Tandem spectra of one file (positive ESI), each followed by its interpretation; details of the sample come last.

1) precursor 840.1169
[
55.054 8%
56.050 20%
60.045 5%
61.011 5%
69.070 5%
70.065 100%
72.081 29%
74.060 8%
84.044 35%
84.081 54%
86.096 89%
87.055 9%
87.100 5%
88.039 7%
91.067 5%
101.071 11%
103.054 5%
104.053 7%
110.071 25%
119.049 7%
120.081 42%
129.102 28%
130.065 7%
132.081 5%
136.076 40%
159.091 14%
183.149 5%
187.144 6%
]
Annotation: Fragments with one fitting formula: 159.091 C10H11N2+, 132.081 C9H10N+, 130.065 C9H8N+, 110.071 C5H8N3+, 103.054 C8H7+, 101.071 C4H9N2O+, 88.039 C3H6NO2+, 87.055 C3H7N2O+, 86.096 C5H12N+, 84.081 C5H10N+, 84.044 C4H6NO+, 74.060 C3H8NO+, 72.081 C4H10N+, 70.065 C4H8N+, 56.050 C3H6N+, 55.054 C4H7+. No confident formula. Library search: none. RT = 5.5 min

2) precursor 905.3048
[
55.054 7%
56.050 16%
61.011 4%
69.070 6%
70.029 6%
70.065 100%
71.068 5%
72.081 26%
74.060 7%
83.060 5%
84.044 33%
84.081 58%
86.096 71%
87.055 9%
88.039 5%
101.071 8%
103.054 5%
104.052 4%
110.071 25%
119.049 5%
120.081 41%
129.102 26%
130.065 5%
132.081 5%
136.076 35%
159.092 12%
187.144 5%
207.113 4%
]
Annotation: Fragments with one fitting formula: 159.092 C10H11N2+, 130.065 C9H8N+, 110.071 C5H8N3+, 101.071 C4H9N2O+, 87.055 C3H7N2O+, 86.096 C5H12N+, 84.081 C5H10N+, 84.044 C4H6NO+, 74.060 C3H8NO+, 72.081 C4H10N+, 70.065 C4H8N+, 70.029 C3H4NO+, 69.070 C5H9+, 56.050 C3H6N+, 55.054 C4H7+. No confident formula. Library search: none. RT = 5.5 min

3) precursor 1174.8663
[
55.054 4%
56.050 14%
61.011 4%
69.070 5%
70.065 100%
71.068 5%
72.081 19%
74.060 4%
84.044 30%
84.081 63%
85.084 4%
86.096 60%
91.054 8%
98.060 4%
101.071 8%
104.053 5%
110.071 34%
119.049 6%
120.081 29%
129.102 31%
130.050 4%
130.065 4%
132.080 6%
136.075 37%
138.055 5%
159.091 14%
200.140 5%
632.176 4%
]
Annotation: Fragments with one fitting formula: 159.091 C10H11N2+, 132.080 C9H10N+, 110.071 C5H8N3+, 101.071 C4H9N2O+, 91.054 C7H7+, 86.096 C5H12N+, 84.081 C5H10N+, 84.044 C4H6NO+, 72.081 C4H10N+, 70.065 C4H8N+, 56.050 C3H6N+. No confident formula. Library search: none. RT = 5.5 min

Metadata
Source: Mus musculus
Instrument: Q Exactive
Study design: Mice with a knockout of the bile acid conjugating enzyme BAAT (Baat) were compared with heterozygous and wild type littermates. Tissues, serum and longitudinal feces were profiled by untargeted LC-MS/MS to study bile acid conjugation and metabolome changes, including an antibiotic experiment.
Extract: 70% methanol
Genotype: wild type
Material: liver
Title: BAAT knockout mouse metabolome
